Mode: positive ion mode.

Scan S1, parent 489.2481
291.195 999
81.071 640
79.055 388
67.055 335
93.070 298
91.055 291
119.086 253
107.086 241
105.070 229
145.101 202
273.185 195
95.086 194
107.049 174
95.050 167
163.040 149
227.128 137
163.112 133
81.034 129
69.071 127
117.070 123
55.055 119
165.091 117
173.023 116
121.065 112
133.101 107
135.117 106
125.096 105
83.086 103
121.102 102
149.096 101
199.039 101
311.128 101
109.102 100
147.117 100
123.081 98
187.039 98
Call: Tentative composition C27H37O8+. Confidence 0.78. Energy setting: 27.5.
Peak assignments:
  311.128 C19H19O4+ loss of C8H18O4
  291.195 C18H27O3+ loss of C9H10O5
  273.185 C18H25O2+
  227.128 C12H19O4+
  199.039 C12H7O3+
  187.039 C11H7O3+
  165.091 C10H13O2+
  163.112 C11H15O+
  163.040 C9H7O3+
  149.096 C10H13O+
  147.117 C11H15+
  145.101 C11H13+
  135.117 C10H15+
  133.101 C10H13+
  125.096 C8H13O+
  123.081 C8H11O+
  121.102 C9H13+
  121.065 C8H9O+
  119.086 C9H11+
  117.070 C9H9+
  109.102 C8H13+
  107.086 C8H11+
  107.049 C7H7O+
  105.070 C8H9+
  95.086 C7H11+
  95.050 C6H7O+
  93.070 C7H9+
  91.055 C7H7+
  83.086 C6H11+
  81.071 C6H9+
  81.034 C5H5O+
  79.055 C6H7+
  69.071 C5H9+
  67.055 C5H7+
  55.055 C4H7+

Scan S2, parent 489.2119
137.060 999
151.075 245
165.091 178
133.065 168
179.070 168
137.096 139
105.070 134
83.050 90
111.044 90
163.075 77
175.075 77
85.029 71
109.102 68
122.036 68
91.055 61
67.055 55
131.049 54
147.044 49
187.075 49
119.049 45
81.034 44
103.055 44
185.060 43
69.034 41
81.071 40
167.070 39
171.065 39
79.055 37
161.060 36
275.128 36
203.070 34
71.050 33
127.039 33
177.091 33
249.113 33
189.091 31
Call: Tentative composition C26H33O9+. Confidence 0.81. Energy setting: 27.5.
Peak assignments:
  187.075 C12H11O2+
  185.060 C12H9O2+
  179.070 C10H11O3+
  175.075 C11H11O2+
  165.091 C10H13O2+
  163.075 C10H11O2+
  151.075 C9H11O2+
  147.044 C9H7O2+
  137.096 C9H13O+
  137.060 C8H9O2+
  133.065 C9H9O+
  131.049 C9H7O+
  119.049 C8H7O+
  111.044 C6H7O2+
  109.102 C8H13+
  105.070 C8H9+
  103.055 C8H7+
  91.055 C7H7+
  85.029 C4H5O2+
  83.050 C5H7O+
  81.071 C6H9+
  81.034 C5H5O+
  69.034 C4H5O+
  67.055 C5H7+

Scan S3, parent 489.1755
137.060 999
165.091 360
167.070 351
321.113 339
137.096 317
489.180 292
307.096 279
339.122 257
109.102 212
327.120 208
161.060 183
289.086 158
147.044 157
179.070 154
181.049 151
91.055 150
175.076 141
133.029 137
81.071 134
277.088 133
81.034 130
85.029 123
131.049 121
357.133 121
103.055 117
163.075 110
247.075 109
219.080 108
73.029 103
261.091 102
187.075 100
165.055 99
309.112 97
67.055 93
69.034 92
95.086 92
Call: Tentative composition C25H29O10+. Confidence 0.78. Energy setting: 27.5.
Peak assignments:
  489.180 C25H29O10+ (precursor)
  357.133 C20H21O6+ loss of C5H8O4
  339.122 C20H19O5+ loss of C5H10O5
  321.113 C20H17O4+ loss of C5H12O6
  309.112 C19H17O4+ loss of C6H12O6
  307.096 C19H15O4+ loss of C6H14O6
  261.091 C18H13O2+
  247.075 C17H11O2+
  219.080 C16H11O+
  187.075 C12H11O2+
  181.049 C9H9O4+
  179.070 C10H11O3+
  175.076 C11H11O2+
  167.070 C9H11O3+
  165.091 C10H13O2+
  165.055 C9H9O3+
  163.075 C10H11O2+
  161.060 C10H9O2+
  147.044 C9H7O2+
  137.096 C9H13O+
  137.060 C8H9O2+
  133.029 C8H5O2+
  131.049 C9H7O+
  109.102 C8H13+
  103.055 C8H7+
  95.086 C7H11+
  91.055 C7H7+
  85.029 C4H5O2+
  81.071 C6H9+
  81.034 C5H5O+
  73.029 C3H5O2+
  69.034 C4H5O+
  67.055 C5H7+

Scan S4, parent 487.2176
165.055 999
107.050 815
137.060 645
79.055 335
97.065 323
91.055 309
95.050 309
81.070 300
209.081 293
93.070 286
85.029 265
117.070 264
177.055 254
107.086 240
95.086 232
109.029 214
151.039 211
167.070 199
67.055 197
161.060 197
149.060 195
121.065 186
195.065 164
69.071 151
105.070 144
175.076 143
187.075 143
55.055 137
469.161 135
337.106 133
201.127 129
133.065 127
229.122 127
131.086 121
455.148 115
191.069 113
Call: Likely formula C23H34O11 ([M+H]+, ion C23H35O11+). Confidence 0.83. Energy setting: 27.5.
Peak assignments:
  229.122 C15H17O2+
  209.081 C11H13O4+
  201.127 C14H17O+
  187.075 C12H11O2+
  177.055 C10H9O3+
  175.076 C11H11O2+
  167.070 C9H11O3+
  165.055 C9H9O3+
  161.060 C10H9O2+
  151.039 C8H7O3+
  149.060 C9H9O2+
  137.060 C8H9O2+
  133.065 C9H9O+
  131.086 C10H11+
  121.065 C8H9O+
  117.070 C9H9+
  109.029 C6H5O2+
  107.086 C8H11+
  107.050 C7H7O+
  105.070 C8H9+
  97.065 C6H9O+
  95.086 C7H11+
  95.050 C6H7O+
  93.070 C7H9+
  91.055 C7H7+
  85.029 C4H5O2+
  81.070 C6H9+
  79.055 C6H7+
  69.071 C5H9+
  67.055 C5H7+
  55.055 C4H7+
Chance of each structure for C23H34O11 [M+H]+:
  0.15 C=CC1C(OC2OC(CO)C(O)C(O)C2O)OC=C(C(=O)OC)C1C1COC2(CCCCC2)O1 (in silico)
  0.85 not listed

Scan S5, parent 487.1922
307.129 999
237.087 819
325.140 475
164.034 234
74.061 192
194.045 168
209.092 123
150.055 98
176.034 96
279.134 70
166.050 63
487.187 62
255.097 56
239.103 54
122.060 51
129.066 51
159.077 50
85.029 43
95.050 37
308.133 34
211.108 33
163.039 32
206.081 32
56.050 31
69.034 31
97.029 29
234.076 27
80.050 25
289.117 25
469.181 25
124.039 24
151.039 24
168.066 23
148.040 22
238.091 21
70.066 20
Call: Likely formula C21H30N2O11 ([M+H]+, ion C21H31N2O11+). Confidence 0.76. Energy setting: 27.5.
Peak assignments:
  325.140 C15H21N2O6+ loss of C6H10O5
  307.129 C15H19N2O5+ loss of C6H12O6
  279.134 C14H19N2O4+
  239.103 C11H15N2O4+
  237.087 C11H13N2O4+
  209.092 C10H13N2O3+
  194.045 C9H8NO4+
  176.034 C9H6NO3+
  166.050 C8H8NO3+
  164.034 C8H6NO3+
  159.077 C6H11N2O3+
  150.055 C8H8NO2+
  129.066 C5H9N2O2+
  122.060 C7H8NO+
  85.029 C4H5O2+
  74.061 C3H8NO+

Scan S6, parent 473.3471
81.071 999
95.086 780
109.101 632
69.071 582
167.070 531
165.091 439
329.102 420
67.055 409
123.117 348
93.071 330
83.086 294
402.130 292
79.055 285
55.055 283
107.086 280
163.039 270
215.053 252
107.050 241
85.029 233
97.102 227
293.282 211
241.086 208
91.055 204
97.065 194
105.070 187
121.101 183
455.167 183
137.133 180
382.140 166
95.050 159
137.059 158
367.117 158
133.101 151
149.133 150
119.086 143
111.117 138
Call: Formula candidates: C26H49O7+ 0.55. The first would be C26H48O7 as [M+H]+. Assuming C26H49O7+: assigned ions: 167.070 C9H11O3+, 165.091 C10H13O2+, 163.039 C9H7O3+, 149.133 C11H17+, 137.133 C10H17+, 137.059 C8H9O2+, 133.101 C10H13+, 123.117 C9H15+, 121.101 C9H13+, 119.086 C9H11+, 111.117 C8H15+, 109.101 C8H13+, 107.086 C8H11+, 107.050 C7H7O+, 105.070 C8H9+, 97.102 C7H13+, 97.065 C6H9O+, 95.086 C7H11+, 95.050 C6H7O+, 93.071 C7H9+, 91.055 C7H7+, 85.029 C4H5O2+, 83.086 C6H11+, 81.071 C6H9+, 79.055 C6H7+, 69.071 C5H9+, 67.055 C5H7+, 55.055 C4H7+. Energy setting: 27.5.

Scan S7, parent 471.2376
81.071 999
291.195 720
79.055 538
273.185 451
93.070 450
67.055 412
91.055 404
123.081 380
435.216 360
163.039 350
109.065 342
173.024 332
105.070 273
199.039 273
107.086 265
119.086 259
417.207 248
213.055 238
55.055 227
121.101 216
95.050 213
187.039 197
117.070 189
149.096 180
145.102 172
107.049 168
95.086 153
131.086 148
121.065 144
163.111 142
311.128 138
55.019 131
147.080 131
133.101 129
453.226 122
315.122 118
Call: Tentative composition C27H35O7+. Confidence 0.90. Energy setting: 27.5.
Peak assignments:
  417.207 C27H29O4+ loss of 3 H2O
  311.128 C19H19O4+ loss of C8H16O3
  291.195 C18H27O3+ loss of C9H8O4
  273.185 C18H25O2+ loss of C9H10O5
  213.055 C13H9O3+
  199.039 C12H7O3+
  187.039 C11H7O3+
  163.111 C11H15O+
  163.039 C9H7O3+
  149.096 C10H13O+
  147.080 C10H11O+
  145.102 C11H13+
  133.101 C10H13+
  131.086 C10H11+
  123.081 C8H11O+
  121.101 C9H13+
  121.065 C8H9O+
  119.086 C9H11+
  117.070 C9H9+
  109.065 C7H9O+
  107.086 C8H11+
  107.049 C7H7O+
  105.070 C8H9+
  95.086 C7H11+
  95.050 C6H7O+
  93.070 C7H9+
  91.055 C7H7+
  81.071 C6H9+
  79.055 C6H7+
  67.055 C5H7+
  55.055 C4H7+
  55.019 C3H3O+

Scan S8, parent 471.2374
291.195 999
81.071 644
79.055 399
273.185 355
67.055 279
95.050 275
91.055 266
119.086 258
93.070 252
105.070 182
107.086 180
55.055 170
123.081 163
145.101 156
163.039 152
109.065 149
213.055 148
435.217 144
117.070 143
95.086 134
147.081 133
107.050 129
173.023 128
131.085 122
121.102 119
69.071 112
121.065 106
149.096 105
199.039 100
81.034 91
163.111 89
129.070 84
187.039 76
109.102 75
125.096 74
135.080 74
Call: Tentative composition C27H35O7+. Confidence 0.90. Energy setting: 27.5.
Peak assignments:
  435.217 C27H31O5+ loss of 2 H2O
  291.195 C18H27O3+ loss of C9H8O4
  273.185 C18H25O2+ loss of C9H10O5
  213.055 C13H9O3+
  199.039 C12H7O3+
  187.039 C11H7O3+
  163.111 C11H15O+
  163.039 C9H7O3+
  149.096 C10H13O+
  147.081 C10H11O+
  145.101 C11H13+
  135.080 C9H11O+
  131.085 C10H11+
  129.070 C10H9+
  125.096 C8H13O+
  123.081 C8H11O+
  121.102 C9H13+
  121.065 C8H9O+
  119.086 C9H11+
  117.070 C9H9+
  109.102 C8H13+
  109.065 C7H9O+
  107.086 C8H11+
  107.050 C7H7O+
  105.070 C8H9+
  95.086 C7H11+
  95.050 C6H7O+
  93.070 C7H9+
  91.055 C7H7+
  81.071 C6H9+
  81.034 C5H5O+
  79.055 C6H7+
  69.071 C5H9+
  67.055 C5H7+
  55.055 C4H7+

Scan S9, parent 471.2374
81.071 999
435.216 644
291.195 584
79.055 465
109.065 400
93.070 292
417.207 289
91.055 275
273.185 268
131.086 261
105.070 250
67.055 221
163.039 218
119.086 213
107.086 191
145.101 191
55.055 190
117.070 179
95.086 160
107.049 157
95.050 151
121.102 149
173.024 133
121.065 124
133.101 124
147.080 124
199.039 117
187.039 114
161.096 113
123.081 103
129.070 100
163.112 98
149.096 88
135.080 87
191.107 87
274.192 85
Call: Tentative composition C27H35O7+. Confidence 0.90. Energy setting: 27.5.
Peak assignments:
  435.216 C27H31O5+ loss of 2 H2O
  417.207 C27H29O4+ loss of 3 H2O
  291.195 C18H27O3+ loss of C9H8O4
  273.185 C18H25O2+ loss of C9H10O5
  199.039 C12H7O3+
  191.107 C12H15O2+
  187.039 C11H7O3+
  163.112 C11H15O+
  163.039 C9H7O3+
  161.096 C11H13O+
  149.096 C10H13O+
  147.080 C10H11O+
  145.101 C11H13+
  135.080 C9H11O+
  133.101 C10H13+
  131.086 C10H11+
  129.070 C10H9+
  123.081 C8H11O+
  121.102 C9H13+
  121.065 C8H9O+
  119.086 C9H11+
  117.070 C9H9+
  109.065 C7H9O+
  107.086 C8H11+
  107.049 C7H7O+
  105.070 C8H9+
  95.086 C7H11+
  95.050 C6H7O+
  93.070 C7H9+
  91.055 C7H7+
  81.071 C6H9+
  79.055 C6H7+
  67.055 C5H7+
  55.055 C4H7+

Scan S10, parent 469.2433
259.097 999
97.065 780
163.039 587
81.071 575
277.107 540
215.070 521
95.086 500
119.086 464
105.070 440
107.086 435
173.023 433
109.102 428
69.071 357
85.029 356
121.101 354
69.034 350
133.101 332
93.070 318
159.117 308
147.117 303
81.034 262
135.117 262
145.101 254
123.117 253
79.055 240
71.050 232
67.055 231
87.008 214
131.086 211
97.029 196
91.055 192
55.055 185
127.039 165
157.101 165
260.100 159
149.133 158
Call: Formula candidates: C24H37O9+ 0.78. The first would be C24H36O9 as [M+H]+. Assuming C24H37O9+: peaks explained: 277.107 C15H17O5+, 215.070 C13H11O3+, 163.039 C9H7O3+, 159.117 C12H15+, 157.101 C12H13+, 149.133 C11H17+, 147.117 C11H15+, 145.101 C11H13+, 135.117 C10H15+, 133.101 C10H13+, 131.086 C10H11+, 127.039 C6H7O3+, 123.117 C9H15+, 121.101 C9H13+, 119.086 C9H11+, 109.102 C8H13+, 107.086 C8H11+, 105.070 C8H9+, 97.065 C6H9O+, 97.029 C5H5O2+, 95.086 C7H11+, 93.070 C7H9+, 91.055 C7H7+, 87.008 C3H3O3+, 85.029 C4H5O2+, 81.071 C6H9+, 81.034 C5H5O+, 79.055 C6H7+, 71.050 C4H7O+, 69.071 C5H9+, 69.034 C4H5O+, 67.055 C5H7+, 55.055 C4H7+. Energy setting: 27.5.

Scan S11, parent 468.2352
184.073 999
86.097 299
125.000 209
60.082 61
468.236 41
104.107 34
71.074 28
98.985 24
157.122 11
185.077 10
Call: A weak lead: LPC 12:2;O2, C20H38NO9P, [M+H]+. Confidence 0.77. Energy setting: 27.5.
Peak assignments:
  468.236 C20H39NO9P+ (precursor)
  184.073 C5H15NO4P+
  125.000 C2H6O4P+
  86.097 C5H12N+
  60.082 C3H10N+

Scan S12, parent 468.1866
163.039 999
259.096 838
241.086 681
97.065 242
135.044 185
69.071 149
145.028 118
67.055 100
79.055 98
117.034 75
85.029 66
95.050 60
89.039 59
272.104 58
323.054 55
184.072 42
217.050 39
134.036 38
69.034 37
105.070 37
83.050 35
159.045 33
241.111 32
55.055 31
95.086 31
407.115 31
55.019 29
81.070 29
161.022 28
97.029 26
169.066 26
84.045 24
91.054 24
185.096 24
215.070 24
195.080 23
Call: Likely formula C22H26O10 ([M+NH4]+, ion C22H30NO10+). Confidence 0.77. Energy setting: 27.5.
Peak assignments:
  259.096 C15H15O4+
  241.086 C15H13O3+
  163.039 C9H7O3+
  145.028 C9H5O2+
  135.044 C8H7O2+
  117.034 C8H5O+
  97.065 C6H9O+
  95.050 C6H7O+
  89.039 C7H5+
  85.029 C4H5O2+
  79.055 C6H7+
  69.071 C5H9+
  67.055 C5H7+

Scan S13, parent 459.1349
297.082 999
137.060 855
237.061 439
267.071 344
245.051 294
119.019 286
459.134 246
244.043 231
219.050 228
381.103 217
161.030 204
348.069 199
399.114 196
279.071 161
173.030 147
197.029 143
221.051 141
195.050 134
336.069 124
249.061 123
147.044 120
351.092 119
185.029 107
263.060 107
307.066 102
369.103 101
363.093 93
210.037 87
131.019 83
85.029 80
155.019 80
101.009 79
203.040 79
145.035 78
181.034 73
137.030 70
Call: Mass differences fit C2H4O2 to 399.114, C6H10O5 to 297.082, C6H12O6 to 279.071. Formula candidates: C16H27O15+ 0.68. The first would be C16H26O15 as [M+H]+. Assuming C16H27O15+: assigned ions: 399.114 C14H23O13+, 381.103 C14H21O12+, 369.103 C13H21O12+, 363.093 C14H19O11+, 351.092 C13H19O11+, 307.066 C11H15O10+, 297.082 C10H17O10+, 279.071 C10H15O9+, 267.071 C9H15O9+, 263.060 C6H15O11+, 249.061 C9H13O8+, 245.051 C6H13O10+, 237.061 C8H13O8+, 219.050 C8H11O7+, 203.040 C4H11O9+, 197.029 C5H9O8+, 195.050 C6H11O7+, 185.029 C4H9O8+, 181.034 C5H9O7+, 173.030 C3H9O8+, 155.019 C3H7O7+, 147.044 C9H7O2+, 137.060 C8H9O2+, 85.029 C4H5O2+. Energy setting: 27.5.

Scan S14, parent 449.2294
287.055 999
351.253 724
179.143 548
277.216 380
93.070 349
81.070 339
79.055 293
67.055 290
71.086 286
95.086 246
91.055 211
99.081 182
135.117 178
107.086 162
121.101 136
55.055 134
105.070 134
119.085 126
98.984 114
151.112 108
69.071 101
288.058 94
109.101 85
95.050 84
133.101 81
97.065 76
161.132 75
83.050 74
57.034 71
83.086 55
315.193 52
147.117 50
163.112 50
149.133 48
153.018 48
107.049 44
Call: Mass differences fit H3PO4 to 351.253. Small ions: 161.132 C12H17+, 151.112 C10H15O+, 135.117 C10H15+, 133.101 C10H13+, 121.101 C9H13+, 119.085 C9H11+, 109.101 C8H13+, 107.086 C8H11+, 105.070 C8H9+, 99.081 C6H11O+, 97.065 C6H9O+, 95.086 C7H11+, 95.050 C6H7O+, 93.070 C7H9+, 91.055 C7H7+, 83.086 C6H11+, 83.050 C5H7O+, 81.070 C6H9+, 79.055 C6H7+. Possible markers: 91.055 (benzyl or tropylium). Energy setting: 27.5.

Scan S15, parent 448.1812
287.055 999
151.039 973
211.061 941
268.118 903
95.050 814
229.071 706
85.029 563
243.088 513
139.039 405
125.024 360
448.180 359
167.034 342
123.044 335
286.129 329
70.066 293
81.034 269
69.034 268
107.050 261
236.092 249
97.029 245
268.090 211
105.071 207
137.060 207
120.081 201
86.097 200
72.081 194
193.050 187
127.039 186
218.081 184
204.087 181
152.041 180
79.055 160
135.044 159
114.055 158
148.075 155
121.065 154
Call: Likely formula C19H29NO11 ([M+H]+, ion C19H30NO11+). Likely class: Prenol lipids. Confidence 0.78. Energy setting: 27.5.
Peak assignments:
  448.180 C19H30NO11+ (precursor)
  286.129 C13H20NO6+ loss of C6H10O5
  268.118 C13H18NO5+ loss of C6H12O6
  236.092 C12H14NO4+
  229.071 C10H13O6+
  218.081 C12H12NO3+
  211.061 C10H11O5+
  204.087 C8H14NO5+
  193.050 C10H9O4+
  167.034 C8H7O4+
  151.039 C8H7O3+
  139.039 C7H7O3+
  137.060 C8H9O2+
  135.044 C8H7O2+
  127.039 C6H7O3+
  125.024 C6H5O3+
  123.044 C7H7O2+
  121.065 C8H9O+
  120.081 C8H10N+
  114.055 C5H8NO2+
  107.050 C7H7O+
  105.071 C8H9+
  97.029 C5H5O2+
  95.050 C6H7O+
  86.097 C5H12N+
  85.029 C4H5O2+
  81.034 C5H5O+
  79.055 C6H7+
  72.081 C4H10N+
  70.066 C4H8N+
  69.034 C4H5O+

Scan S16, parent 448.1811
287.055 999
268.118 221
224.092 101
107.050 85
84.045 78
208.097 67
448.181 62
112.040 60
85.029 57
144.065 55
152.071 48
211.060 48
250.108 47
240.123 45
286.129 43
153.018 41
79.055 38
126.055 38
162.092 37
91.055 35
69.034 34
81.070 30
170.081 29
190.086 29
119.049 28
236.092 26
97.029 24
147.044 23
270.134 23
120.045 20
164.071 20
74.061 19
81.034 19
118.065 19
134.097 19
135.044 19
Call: Tentative composition C19H30NO11+. Some main peaks are unassigned, so the spectrum may be mixed. Energy setting: 27.5.

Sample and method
Study organism: Lonicera japonica
Instrument: Q Exactive
Dataset: Reference metabolome of Lonicera japonica, several tissues, redundant spectra removed
